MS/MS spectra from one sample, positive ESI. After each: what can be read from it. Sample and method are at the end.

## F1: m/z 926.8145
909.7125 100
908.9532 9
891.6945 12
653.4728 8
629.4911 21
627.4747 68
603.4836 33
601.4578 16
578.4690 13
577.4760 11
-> Ion formula probably C59H108NO6+. A better scan would help confirm this. Much of the strong signal is not assigned to this ion. Observed at 27.6 min.

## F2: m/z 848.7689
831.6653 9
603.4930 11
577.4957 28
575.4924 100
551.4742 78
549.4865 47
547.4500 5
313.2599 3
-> Ion formula probably C53H102NO6+. Class: Glycerolipids. Estimated probability 0.85. Observed at 27.7 min.

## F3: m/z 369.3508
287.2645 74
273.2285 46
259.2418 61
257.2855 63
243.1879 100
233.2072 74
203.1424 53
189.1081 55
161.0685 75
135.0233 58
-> Ion formula probably C27H45+. A better scan would help confirm this. Much of the strong signal is not assigned to this ion. Observed at 27.7 min.

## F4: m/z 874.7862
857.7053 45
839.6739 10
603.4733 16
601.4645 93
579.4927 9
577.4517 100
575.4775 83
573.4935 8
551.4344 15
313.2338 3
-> Composition C55H104NO6+; not identified further. A better scan would help confirm this. Much of the strong signal is not assigned to this ion. Observed at 27.8 min.

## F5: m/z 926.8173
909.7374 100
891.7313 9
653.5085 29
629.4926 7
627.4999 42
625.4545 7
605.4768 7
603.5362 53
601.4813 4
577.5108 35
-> Assigned ions: 627.4999 C40H67O5+, 603.5362 C39H71O4+. Composition C59H108NO6+; not identified further. Observed at 27.8 min.

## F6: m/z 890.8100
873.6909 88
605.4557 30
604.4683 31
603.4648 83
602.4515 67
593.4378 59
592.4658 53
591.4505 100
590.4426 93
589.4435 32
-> Ion formula probably C56H106NO6+. What was isolated is the M+2 isotope of that ion. Observed at 27.8 min.

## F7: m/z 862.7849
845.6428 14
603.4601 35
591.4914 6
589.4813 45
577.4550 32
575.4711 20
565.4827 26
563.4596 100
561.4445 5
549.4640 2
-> Composition C54H104NO6+; not identified further. A better scan would help confirm this. Much of the strong signal is not assigned to this ion. Observed at 27.8 min.

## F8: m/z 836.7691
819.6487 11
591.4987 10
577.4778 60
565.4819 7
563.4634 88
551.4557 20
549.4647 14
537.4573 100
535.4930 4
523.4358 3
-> Composition C52H102NO6+; not identified further. A better scan would help confirm this. Much of the strong signal is not assigned to this ion. Observed at 27.8 min.

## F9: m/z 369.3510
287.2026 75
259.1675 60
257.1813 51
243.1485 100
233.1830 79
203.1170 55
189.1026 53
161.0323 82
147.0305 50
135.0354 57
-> Composition C27H45+; not identified further. A better scan would help confirm this. Much of the strong signal is not assigned to this ion. Observed at 27.8 min.

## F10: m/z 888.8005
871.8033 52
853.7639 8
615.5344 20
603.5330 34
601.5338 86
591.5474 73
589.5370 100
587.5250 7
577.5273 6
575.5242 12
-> Composition C56H106NO6+; not identified further. Observed at 27.8 min.

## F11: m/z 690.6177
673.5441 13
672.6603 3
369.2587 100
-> Likely the lipid CE 20:4 (C47H76O2, [M+NH4]+). A better scan would help confirm this. Estimated probability 0.75. Observed at 27.8 min.

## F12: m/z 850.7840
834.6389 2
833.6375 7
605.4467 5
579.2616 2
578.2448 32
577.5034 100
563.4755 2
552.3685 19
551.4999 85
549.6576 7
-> Ion formula probably C53H104NO6+. Observed at 27.9 min.

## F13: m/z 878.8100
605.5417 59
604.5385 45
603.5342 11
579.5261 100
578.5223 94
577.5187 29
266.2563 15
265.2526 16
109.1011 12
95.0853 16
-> Ion formula probably C55H106NO6+. What was isolated is the M+2 isotope of that ion. Observed at 27.9 min.

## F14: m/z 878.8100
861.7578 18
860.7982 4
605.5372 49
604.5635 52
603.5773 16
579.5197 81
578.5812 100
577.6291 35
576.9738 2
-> Ion formula probably C55H106NO6+. What was isolated is the M+2 isotope of that ion. Observed at 27.9 min.

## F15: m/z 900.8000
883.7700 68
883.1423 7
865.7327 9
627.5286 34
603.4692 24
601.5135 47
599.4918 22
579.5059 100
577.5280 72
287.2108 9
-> Composition C57H106NO6+; not identified further. Observed at 27.9 min.

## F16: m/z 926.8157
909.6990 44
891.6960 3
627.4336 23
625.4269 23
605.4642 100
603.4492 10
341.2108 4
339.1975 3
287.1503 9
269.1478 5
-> Ion formula probably C59H108NO6+. Estimated probability 0.79. Observed at 27.9 min.

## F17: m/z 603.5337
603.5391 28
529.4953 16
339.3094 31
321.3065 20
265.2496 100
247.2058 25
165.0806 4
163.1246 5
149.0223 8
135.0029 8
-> Composition C39H71O4+; not identified further. A better scan would help confirm this. Much of the strong signal is not assigned to this ion. Observed at 28.0 min.

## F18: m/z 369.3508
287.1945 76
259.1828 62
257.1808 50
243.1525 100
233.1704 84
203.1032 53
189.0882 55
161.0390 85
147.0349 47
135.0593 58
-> Composition C27H45+; not identified further. A better scan would help confirm this. Much of the strong signal is not assigned to this ion. Observed at 28.0 min.

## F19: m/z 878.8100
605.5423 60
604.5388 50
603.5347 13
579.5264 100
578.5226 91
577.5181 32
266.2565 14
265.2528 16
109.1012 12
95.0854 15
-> Ion formula probably C55H106NO6+. What was isolated is the M+2 isotope of that ion. Observed at 28.0 min.

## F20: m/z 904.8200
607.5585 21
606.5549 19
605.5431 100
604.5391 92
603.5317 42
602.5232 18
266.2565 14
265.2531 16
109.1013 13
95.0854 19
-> Ion formula probably C57H108NO6+. What was isolated is the M+2 isotope of that ion. Observed at 28.0 min.

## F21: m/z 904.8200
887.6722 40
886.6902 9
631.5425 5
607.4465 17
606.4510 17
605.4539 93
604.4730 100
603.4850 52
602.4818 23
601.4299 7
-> Ion formula probably C57H108NO6+. What was isolated is the M+2 isotope of that ion. Observed at 28.0 min.

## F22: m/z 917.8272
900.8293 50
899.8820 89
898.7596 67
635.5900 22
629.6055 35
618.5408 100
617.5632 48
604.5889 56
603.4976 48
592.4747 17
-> Ion formula probably C57H109N2O6+. A better scan would help confirm this. Observed at 28.0 min.

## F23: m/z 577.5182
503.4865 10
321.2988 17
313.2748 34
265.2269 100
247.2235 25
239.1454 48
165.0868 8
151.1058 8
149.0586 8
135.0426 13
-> Composition C37H69O4+; not identified further. A better scan would help confirm this. Observed at 28.1 min.

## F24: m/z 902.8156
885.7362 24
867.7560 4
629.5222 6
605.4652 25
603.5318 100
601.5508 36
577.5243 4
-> Ion formula probably C57H108NO6+. A better scan would help confirm this. Observed at 28.1 min.

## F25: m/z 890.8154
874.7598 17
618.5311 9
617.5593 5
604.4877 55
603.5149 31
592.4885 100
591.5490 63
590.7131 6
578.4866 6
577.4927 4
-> Ion formula probably C56H108NO6+. Observed at 28.1 min.

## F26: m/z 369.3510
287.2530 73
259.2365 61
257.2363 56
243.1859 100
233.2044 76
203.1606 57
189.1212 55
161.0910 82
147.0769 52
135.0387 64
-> Composition C27H45+; not identified further. A better scan would help confirm this. Much of the strong signal is not assigned to this ion. Observed at 28.1 min.

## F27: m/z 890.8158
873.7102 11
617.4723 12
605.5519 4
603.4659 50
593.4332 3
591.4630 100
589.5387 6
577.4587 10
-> Composition C56H108NO6+; not identified further. A better scan would help confirm this. Much of the strong signal is not assigned to this ion. Observed at 28.1 min.

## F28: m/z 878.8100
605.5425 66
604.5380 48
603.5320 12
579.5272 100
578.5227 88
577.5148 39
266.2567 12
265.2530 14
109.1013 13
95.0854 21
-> Ion formula probably C55H106NO6+. What was isolated is the M+2 isotope of that ion. Observed at 28.2 min.

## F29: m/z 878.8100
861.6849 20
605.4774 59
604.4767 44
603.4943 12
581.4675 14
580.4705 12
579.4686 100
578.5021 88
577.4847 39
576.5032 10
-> Ion formula probably C55H106NO6+. What was isolated is the M+2 isotope of that ion. Observed at 28.2 min.

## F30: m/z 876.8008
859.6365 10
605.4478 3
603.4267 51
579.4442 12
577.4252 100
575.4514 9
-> Ion formula probably C55H106NO6+. A better scan would help confirm this. Much of the strong signal is not assigned to this ion. Observed at 28.2 min.

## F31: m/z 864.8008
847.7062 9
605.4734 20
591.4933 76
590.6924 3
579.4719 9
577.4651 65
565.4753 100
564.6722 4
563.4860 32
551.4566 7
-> Composition C54H106NO6+; not identified further. A better scan would help confirm this. Much of the strong signal is not assigned to this ion. Observed at 28.2 min.

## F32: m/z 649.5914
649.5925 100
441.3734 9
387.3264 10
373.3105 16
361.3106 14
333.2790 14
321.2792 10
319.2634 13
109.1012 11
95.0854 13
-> A weak lead: CE 18:2, C45H76O2, [M+H]+. Estimated probability 0.51. Observed at 28.2 min.

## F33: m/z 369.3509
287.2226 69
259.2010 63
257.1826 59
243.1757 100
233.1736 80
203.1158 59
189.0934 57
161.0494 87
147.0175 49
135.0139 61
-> Composition C27H45+; not identified further. A better scan would help confirm this. Much of the strong signal is not assigned to this ion. Observed at 28.3 min.

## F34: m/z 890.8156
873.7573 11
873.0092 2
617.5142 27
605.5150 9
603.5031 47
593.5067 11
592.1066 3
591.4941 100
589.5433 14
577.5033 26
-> Ion formula probably C56H108NO6+. Observed at 28.3 min.

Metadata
Organism or sample type: Homo sapiens
MS platform: LTQ Velos ETD
Sample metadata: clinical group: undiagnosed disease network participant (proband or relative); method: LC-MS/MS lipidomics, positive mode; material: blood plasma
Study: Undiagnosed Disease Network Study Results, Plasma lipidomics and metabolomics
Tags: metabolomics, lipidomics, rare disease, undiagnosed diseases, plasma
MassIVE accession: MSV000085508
